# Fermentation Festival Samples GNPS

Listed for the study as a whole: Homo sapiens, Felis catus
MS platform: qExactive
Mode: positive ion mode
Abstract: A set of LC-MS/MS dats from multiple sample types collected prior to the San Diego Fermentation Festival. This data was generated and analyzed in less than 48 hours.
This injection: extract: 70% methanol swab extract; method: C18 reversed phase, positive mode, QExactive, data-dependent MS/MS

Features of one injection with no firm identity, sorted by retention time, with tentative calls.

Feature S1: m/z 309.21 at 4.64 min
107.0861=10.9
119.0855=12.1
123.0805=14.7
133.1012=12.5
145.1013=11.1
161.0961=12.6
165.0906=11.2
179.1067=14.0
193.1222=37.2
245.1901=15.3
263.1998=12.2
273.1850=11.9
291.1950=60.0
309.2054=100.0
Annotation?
Fragments with one fitting formula: 145.1013 C11H13+, 133.1012 C10H13+, 119.0855 C9H11+, 107.0861 C8H11+.

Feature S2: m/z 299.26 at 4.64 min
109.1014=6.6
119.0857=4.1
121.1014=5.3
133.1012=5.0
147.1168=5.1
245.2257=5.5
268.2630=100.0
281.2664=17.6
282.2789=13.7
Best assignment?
Fragments with one fitting formula: 109.1014 C8H13+.

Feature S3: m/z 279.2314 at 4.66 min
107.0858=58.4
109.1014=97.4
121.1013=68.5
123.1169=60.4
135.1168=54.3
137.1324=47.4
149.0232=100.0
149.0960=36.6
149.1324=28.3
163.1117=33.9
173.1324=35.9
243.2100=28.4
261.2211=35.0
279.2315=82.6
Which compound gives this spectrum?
Fragments with one fitting formula: 163.1117 C11H15O+, 149.1324 C11H17+, 149.0960 C10H13O+, 137.1324 C10H17+, 135.1168 C10H15+, 123.1169 C9H15+, 121.1013 C9H13+, 109.1014 C8H13+, 107.0858 C8H11+.

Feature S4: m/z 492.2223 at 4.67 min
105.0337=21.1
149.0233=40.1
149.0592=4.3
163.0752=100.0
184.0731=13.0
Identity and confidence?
Not annotated.

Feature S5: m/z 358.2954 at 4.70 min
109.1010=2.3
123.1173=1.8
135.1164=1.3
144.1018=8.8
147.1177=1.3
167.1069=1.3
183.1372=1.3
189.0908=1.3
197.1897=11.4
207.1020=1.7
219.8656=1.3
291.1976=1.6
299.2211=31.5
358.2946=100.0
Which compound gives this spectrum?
Fragments with one fitting formula: 144.1018 C7H14NO2+, 123.1173 C9H15+, 109.1010 C8H13+.

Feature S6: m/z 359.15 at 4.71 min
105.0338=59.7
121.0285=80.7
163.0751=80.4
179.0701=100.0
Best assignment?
Unknown.

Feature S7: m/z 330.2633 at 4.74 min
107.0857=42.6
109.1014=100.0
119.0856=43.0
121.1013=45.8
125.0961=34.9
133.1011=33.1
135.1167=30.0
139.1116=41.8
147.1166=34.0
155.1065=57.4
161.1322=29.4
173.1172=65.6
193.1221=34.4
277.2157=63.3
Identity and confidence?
Fragments with one fitting formula: 173.1172 C9H17O3+, 155.1065 C9H15O2+, 139.1116 C9H15O+, 125.0961 C8H13O+, 121.1013 C9H13+, 119.0856 C9H11+, 109.1014 C8H13+, 107.0857 C8H11+.

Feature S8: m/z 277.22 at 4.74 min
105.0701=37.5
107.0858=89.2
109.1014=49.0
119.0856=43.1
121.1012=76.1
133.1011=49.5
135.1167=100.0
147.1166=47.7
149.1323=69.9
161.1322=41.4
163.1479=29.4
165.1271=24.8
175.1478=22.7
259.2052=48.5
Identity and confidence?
No confident match or formula.

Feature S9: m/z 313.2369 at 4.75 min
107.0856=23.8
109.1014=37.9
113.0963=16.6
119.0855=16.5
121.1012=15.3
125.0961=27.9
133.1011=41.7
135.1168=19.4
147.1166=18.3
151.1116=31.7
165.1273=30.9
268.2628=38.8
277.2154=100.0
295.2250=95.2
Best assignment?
Fragments with one fitting formula: 165.1273 C11H17O+, 151.1116 C10H15O+, 135.1168 C10H15+, 125.0961 C8H13O+, 121.1012 C9H13+, 113.0963 C7H13O+, 109.1014 C8H13+, 107.0856 C8H11+.

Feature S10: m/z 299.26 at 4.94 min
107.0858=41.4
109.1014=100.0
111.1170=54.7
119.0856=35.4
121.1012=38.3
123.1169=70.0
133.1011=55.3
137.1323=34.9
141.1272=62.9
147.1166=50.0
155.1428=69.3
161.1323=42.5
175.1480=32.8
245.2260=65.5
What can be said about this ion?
Fragments with one fitting formula: 123.1169 C9H15+, 111.1170 C8H15+, 109.1014 C8H13+.

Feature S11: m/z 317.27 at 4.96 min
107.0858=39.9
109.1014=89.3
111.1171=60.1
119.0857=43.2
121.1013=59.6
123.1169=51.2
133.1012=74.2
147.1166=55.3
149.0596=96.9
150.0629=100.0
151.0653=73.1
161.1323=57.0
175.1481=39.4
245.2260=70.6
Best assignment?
Fragments with one fitting formula: 111.1171 C8H15+, 109.1014 C8H13+, 107.0858 C8H11+.

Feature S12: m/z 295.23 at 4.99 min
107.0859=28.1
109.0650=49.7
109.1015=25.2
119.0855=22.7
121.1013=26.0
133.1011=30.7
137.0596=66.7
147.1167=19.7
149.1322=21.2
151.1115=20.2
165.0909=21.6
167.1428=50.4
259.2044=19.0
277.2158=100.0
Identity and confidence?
Unassigned.

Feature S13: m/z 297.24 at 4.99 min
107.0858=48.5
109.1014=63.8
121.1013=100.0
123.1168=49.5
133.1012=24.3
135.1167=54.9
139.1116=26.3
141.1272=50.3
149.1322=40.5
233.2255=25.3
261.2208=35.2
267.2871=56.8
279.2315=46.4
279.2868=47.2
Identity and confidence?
Not annotated.

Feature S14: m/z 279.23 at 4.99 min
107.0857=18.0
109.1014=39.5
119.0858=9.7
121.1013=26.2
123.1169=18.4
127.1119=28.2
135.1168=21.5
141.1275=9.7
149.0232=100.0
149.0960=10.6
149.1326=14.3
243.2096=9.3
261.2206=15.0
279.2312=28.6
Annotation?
Fragments with one fitting formula: 149.1326 C11H17+, 149.0960 C10H13O+, 141.1275 C9H17O+, 135.1168 C10H15+, 127.1119 C8H15O+, 123.1169 C9H15+, 121.1013 C9H13+.

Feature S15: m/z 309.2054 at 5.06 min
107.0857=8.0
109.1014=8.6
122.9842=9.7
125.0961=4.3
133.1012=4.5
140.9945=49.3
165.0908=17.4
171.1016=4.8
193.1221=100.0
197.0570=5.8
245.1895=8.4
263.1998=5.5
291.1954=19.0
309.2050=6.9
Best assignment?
Fragments with one fitting formula: 109.1014 C8H13+, 107.0857 C8H11+.

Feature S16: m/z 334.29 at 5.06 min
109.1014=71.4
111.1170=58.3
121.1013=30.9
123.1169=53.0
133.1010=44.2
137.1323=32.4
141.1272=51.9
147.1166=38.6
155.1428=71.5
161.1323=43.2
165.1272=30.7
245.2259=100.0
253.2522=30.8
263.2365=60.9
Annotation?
Fragments with one fitting formula: 133.1010 C10H13+, 123.1169 C9H15+, 121.1013 C9H13+, 111.1170 C8H15+, 109.1014 C8H13+.

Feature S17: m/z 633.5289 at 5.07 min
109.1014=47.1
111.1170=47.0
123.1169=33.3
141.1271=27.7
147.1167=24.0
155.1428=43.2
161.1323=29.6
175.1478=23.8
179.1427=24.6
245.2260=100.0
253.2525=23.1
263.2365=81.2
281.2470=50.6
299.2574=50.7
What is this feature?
Fragments with one fitting formula: 161.1323 C12H17+, 155.1428 C10H19O+, 147.1167 C11H15+, 141.1271 C9H17O+, 123.1169 C9H15+, 111.1170 C8H15+, 109.1014 C8H13+.

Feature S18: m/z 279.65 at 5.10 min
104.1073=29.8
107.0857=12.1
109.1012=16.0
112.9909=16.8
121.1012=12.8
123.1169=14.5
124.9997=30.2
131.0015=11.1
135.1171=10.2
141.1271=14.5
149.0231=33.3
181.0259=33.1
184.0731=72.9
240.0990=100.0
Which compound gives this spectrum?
Unknown.

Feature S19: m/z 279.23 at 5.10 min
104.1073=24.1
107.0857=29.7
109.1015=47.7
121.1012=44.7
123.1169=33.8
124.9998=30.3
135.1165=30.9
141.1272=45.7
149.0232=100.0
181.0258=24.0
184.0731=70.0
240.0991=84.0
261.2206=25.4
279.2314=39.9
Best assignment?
Fragments with one fitting formula: 141.1272 C9H17O+, 135.1165 C10H15+, 123.1169 C9H15+, 121.1012 C9H13+, 104.1073 C5H14NO+. Commonly read as 104.1073 (choline), though other structures fit.

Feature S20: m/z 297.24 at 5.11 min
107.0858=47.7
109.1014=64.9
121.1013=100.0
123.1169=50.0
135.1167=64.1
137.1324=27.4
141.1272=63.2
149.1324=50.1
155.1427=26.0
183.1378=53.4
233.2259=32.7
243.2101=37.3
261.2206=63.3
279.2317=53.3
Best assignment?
No confident match or formula.

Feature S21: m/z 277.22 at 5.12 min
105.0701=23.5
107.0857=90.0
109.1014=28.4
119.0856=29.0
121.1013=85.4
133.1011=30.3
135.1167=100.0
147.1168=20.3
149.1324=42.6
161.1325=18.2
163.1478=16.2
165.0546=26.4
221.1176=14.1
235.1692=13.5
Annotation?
Not annotated.

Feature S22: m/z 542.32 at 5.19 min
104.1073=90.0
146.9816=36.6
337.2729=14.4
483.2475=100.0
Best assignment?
Fragments with one fitting formula: 104.1073 C5H14NO+. Commonly read as 104.1073 (choline), though other structures fit.

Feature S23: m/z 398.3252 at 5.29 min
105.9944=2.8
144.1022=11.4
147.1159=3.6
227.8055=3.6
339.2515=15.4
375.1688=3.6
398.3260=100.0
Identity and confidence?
Fragments with one fitting formula: 144.1022 C7H14NO2+.

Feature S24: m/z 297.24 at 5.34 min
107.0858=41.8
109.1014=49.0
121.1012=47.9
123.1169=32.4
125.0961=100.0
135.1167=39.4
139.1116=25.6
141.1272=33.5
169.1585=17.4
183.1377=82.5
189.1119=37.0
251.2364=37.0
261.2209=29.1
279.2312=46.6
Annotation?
No annotation.

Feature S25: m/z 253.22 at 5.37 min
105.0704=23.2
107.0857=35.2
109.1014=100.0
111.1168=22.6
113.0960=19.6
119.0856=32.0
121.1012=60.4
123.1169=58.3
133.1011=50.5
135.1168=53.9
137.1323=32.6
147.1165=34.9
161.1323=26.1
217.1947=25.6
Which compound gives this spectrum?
Not annotated.

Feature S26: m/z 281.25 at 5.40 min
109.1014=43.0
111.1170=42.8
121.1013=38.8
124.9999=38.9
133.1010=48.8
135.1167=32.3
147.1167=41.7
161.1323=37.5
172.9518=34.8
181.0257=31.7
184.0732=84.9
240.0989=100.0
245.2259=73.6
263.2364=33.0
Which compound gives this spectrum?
No confident match or formula.

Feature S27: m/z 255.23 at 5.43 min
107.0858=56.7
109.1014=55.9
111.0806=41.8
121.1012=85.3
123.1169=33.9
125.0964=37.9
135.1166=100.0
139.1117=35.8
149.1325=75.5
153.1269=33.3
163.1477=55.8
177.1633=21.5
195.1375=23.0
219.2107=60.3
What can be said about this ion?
Fragments with one fitting formula: 139.1117 C9H15O+, 123.1169 C9H15+.

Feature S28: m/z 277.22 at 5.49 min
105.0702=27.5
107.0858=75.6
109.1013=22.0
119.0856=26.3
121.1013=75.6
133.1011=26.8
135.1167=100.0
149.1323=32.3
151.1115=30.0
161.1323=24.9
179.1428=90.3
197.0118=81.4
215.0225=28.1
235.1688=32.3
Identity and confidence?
Not annotated.

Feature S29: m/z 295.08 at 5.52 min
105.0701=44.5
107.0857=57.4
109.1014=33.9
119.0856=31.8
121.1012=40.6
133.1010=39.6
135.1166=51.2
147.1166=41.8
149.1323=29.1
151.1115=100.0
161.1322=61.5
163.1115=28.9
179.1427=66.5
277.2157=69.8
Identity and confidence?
Fragments with one fitting formula: 133.1010 C10H13+, 121.1012 C9H13+, 119.0856 C9H11+, 109.1014 C8H13+, 107.0857 C8H11+, 105.0701 C8H9+.
